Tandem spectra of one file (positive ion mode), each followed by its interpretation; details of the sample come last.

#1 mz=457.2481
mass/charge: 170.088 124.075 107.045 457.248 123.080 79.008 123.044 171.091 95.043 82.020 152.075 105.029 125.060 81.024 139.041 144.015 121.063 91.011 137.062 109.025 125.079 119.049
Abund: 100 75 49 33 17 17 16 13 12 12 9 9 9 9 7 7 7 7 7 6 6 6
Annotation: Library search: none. No confident formula. Low-mass fragments fit 125.060 C7H9O2+, 124.075 C7H10NO+. Observed at 2.8 min.

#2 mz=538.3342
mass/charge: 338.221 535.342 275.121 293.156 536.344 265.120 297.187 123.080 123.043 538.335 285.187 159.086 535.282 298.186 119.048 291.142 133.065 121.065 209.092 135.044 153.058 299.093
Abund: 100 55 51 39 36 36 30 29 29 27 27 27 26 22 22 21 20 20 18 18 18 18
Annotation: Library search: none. No confident formula. Low-mass fragments fit 121.065 C8H9O+. Observed at 2.9 min.

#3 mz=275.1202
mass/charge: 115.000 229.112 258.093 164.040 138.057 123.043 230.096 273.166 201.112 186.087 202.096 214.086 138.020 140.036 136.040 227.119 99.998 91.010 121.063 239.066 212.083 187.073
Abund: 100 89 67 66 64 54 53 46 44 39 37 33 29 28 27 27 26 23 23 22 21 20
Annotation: Likely metal adduct ion. (p = 0.53). Observed at 2.9 min.

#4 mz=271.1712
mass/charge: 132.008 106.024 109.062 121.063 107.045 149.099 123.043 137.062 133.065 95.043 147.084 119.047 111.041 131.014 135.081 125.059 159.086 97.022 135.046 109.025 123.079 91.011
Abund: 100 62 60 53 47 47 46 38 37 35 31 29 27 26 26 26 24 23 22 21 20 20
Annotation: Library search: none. No confident formula. Low-mass fragments fit 125.059 C7H9O2+. Observed at 3.0 min.

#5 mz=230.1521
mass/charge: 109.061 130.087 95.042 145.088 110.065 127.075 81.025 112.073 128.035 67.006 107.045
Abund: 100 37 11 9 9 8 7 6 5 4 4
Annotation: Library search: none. No confident formula. Low-mass fragments fit 128.035 C5H6NO3+. Observed at 3.0 min.

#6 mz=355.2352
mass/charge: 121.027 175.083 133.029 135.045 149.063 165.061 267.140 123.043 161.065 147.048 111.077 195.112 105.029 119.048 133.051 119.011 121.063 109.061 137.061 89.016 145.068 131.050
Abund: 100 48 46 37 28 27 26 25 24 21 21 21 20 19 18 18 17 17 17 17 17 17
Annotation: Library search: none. No confident formula. Low-mass fragments fit 133.051 C6H5N4+. Observed at 3.0 min.

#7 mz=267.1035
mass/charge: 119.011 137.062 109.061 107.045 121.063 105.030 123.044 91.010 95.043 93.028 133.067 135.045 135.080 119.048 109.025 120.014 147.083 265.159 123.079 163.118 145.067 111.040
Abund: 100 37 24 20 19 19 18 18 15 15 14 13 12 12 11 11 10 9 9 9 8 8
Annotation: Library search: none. No confident formula. Observed at 3.1 min.

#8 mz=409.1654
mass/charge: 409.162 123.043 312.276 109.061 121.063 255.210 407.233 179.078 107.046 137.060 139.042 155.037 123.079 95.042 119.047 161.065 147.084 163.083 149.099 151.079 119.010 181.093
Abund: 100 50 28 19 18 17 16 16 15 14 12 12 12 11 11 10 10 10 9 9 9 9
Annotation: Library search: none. No confident formula. Low-mass fragments fit 137.060 C8H9O2+. Observed at 3.2 min.

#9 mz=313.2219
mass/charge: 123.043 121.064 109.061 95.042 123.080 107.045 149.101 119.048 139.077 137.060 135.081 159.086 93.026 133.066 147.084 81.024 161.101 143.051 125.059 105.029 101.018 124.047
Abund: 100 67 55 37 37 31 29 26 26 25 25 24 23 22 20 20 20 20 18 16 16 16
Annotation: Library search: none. No confident formula. Observed at 3.3 min.

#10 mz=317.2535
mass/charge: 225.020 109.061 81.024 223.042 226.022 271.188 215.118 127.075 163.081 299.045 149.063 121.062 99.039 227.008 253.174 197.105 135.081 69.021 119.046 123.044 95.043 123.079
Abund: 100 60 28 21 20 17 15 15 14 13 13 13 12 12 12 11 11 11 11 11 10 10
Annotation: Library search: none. No confident formula. Observed at 3.3 min.

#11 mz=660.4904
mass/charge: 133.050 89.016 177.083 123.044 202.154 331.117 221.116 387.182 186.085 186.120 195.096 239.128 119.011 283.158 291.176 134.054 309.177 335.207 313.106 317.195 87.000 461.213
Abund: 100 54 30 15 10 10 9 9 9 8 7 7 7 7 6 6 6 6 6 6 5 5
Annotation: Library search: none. No confident formula. Observed at 3.3 min.

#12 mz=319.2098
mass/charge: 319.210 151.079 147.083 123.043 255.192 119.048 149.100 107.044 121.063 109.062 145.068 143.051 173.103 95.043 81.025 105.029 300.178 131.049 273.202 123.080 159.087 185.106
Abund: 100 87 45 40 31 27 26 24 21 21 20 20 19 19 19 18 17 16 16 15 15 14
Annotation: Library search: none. No confident formula. Low-mass fragments fit 173.103 C6H13N4O2+. Observed at 3.4 min.

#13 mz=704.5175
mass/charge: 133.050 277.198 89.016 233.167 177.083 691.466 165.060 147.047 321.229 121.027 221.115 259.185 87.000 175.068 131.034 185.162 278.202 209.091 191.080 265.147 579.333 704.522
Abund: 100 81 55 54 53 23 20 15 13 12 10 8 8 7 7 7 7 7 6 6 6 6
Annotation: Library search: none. No confident formula. Low-mass fragments fit 133.050 C5H9O4+, 131.034 C5H7O4+. Observed at 3.5 min.

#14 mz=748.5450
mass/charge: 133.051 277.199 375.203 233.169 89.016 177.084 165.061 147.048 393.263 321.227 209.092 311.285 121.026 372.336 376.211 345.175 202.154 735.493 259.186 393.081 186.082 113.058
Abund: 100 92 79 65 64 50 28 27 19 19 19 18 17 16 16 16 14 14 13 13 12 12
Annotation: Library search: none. No confident formula. Low-mass fragments fit 133.051 C6H5N4+. Observed at 3.5 min.

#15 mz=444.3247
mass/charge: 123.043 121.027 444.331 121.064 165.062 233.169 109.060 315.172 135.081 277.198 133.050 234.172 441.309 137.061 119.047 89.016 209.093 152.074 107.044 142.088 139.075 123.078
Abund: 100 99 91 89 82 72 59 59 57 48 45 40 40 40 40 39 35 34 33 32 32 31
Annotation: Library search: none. No confident formula. Low-mass fragments fit 135.081 C9H11O+, 133.050 C5H9O4+. Observed at 3.5 min.

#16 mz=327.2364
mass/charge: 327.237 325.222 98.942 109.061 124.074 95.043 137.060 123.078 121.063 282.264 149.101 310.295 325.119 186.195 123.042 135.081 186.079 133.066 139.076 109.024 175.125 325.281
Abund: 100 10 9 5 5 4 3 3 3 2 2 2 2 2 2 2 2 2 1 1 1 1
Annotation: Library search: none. No confident formula. Observed at 3.6 min.

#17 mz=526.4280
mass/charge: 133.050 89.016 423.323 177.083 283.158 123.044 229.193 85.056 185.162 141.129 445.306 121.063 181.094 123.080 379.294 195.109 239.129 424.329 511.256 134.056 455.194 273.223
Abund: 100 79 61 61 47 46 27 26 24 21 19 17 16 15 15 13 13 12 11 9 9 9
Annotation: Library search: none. No confident formula. Observed at 3.6 min.

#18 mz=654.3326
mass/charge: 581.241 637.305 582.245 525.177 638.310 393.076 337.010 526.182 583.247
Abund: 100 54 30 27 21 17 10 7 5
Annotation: Ion formula probably C33H54NO8P2+. This spectrum alone may not be enough to confirm it. (p = 0.69). Observed at 3.9 min.
Possible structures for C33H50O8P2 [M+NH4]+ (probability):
  CC(C)(C)c1ccc(OP2(=O)OCC3(CO2)COP(=O)(Oc2ccc(C(C)(C)C)cc2C(C)(C)C)OC3)c(C(C)(C)C)c1 (34%)
  not listed (66%)
Fragment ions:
  637.305 = C33H51O8P2+
  581.241 = C29H43O8P2+

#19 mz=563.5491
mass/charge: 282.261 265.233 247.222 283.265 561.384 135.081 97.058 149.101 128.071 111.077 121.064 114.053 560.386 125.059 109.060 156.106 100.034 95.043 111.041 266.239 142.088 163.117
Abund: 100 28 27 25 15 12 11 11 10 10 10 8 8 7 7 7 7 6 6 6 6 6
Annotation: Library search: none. No confident formula. Low-mass fragments fit 128.071 C6H10NO2+, 125.059 C7H9O2+. Observed at 3.9 min.

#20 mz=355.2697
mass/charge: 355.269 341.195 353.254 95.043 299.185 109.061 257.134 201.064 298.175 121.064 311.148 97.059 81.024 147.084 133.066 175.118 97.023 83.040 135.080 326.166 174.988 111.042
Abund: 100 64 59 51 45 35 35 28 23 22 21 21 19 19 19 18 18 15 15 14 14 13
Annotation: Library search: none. No confident formula. Low-mass fragments fit 135.080 C9H11O+, 121.064 C8H9O+. Observed at 3.9 min.

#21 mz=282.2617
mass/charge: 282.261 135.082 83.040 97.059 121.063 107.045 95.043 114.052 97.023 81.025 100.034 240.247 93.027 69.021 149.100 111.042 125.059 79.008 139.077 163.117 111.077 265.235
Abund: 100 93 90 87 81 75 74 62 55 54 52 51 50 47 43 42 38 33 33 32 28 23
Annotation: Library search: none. No confident formula. Neutral losses: NH3 to 265.235. Observed at 3.9 min.

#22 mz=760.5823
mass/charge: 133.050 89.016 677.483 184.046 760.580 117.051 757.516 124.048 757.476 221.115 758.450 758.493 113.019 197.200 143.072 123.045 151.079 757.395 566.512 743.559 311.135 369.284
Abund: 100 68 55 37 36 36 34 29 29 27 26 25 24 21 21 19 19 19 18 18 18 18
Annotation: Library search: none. No confident formula. Observed at 3.9 min.

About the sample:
Source: Pseudo-nitzschia multistriata
Acquired on: impact HD
Material: culture supernatant (exometabolome)
Extract: methanol; C18 solid phase extraction
Project: Pseudo-nitzschia multistriata
Tags: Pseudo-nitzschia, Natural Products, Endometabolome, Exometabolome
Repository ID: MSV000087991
